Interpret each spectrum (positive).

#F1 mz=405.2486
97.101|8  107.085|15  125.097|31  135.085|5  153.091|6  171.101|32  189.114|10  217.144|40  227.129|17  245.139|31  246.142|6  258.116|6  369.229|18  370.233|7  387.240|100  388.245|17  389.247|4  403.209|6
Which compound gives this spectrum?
Ion formula probably C20H37O8+. tR 4.3 min.
Peaks: 97.101: C7H13+; 107.085: C8H11+; 125.097: C8H13O+; 153.091: C9H13O2+; 171.101: C9H15O3+; 189.114: C9H17O4+; 217.144: C11H21O4+ (C9H16O4 lost); 227.129: C12H19O4+ (C8H18O4 lost); 245.139: C12H21O5+ (C8H16O3 lost); 369.229: C20H33O6+ (2 H2O lost); 387.240: C20H35O7+ (H2O lost)

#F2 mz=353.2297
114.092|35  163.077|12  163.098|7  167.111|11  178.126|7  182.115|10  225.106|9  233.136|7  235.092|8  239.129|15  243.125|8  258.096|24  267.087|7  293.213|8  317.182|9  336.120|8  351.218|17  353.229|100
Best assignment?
Ion formula probably C18H34NaO5+. This ion alone may not settle the call. tR 4.3 min.

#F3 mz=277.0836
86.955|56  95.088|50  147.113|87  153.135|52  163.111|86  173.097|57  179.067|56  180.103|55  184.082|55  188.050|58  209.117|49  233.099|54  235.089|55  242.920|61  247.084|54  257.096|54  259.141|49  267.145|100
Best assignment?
Ion formula probably C13H18KO4+. This ion alone may not settle the call. Much of the strong signal is not assigned to this ion. tR 4.2 min.

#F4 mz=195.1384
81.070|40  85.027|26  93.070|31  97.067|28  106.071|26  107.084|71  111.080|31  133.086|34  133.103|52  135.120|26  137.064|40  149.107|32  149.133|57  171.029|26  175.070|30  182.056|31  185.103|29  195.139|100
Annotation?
Ion formula C12H19O2+; adduct and structure open. Much of the strong signal is not assigned to this ion. tR 4.3 min.

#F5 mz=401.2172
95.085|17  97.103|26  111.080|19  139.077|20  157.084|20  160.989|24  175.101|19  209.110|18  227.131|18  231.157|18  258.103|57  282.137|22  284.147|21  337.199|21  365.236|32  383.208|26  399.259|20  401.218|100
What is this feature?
Ion formula probably C20H33O8+. This ion alone may not settle the call. Much of the strong signal is not assigned to this ion. tR 4.2 min.

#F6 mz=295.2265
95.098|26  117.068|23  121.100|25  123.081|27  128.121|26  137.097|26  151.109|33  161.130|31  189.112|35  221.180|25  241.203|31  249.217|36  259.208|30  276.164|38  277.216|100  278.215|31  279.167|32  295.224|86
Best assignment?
Ion formula C18H31O3+; adduct and structure open. Much of the strong signal is not assigned to this ion. tR 4.3 min.

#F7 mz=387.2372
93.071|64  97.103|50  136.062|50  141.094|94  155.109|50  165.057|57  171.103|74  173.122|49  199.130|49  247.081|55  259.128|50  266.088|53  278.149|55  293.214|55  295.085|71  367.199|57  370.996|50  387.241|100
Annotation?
Ion formula C20H35O7+; adduct and structure open. This ion alone may not settle the call. Much of the strong signal is not assigned to this ion. tR 4.2 min.

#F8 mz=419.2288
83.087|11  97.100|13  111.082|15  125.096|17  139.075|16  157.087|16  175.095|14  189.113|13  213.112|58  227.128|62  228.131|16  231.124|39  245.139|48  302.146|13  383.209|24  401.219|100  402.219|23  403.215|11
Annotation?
Ion formula probably C20H35O9+. tR 4.2 min.
Peaks: 83.087: C6H11+; 97.100: C7H13+; 111.082: C7H11O+; 125.096: C8H13O+; 139.075: C8H11O2+; 157.087: C8H13O3+; 175.095: C8H15O4+; 189.113: C9H17O4+; 213.112: C11H17O4+; 227.128: C12H19O4+ (C8H16O5 lost); 231.124: C11H19O5+ (C9H16O4 lost); 245.139: C12H21O5+ (C8H14O4 lost); 383.209: C20H31O7+ (2 H2O lost); 401.219: C20H33O8+ (H2O lost)

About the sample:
Species: Homo sapiens
Instrument: maXis (Bruker Daltonics maXis series)
Preparation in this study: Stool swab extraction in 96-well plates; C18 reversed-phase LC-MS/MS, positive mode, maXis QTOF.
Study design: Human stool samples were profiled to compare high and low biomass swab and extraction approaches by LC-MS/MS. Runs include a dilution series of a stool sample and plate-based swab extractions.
Sample metadata: material: human stool
Project: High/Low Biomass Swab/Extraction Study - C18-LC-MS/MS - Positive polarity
Tags: HighBiomass, LowBiomass
Repository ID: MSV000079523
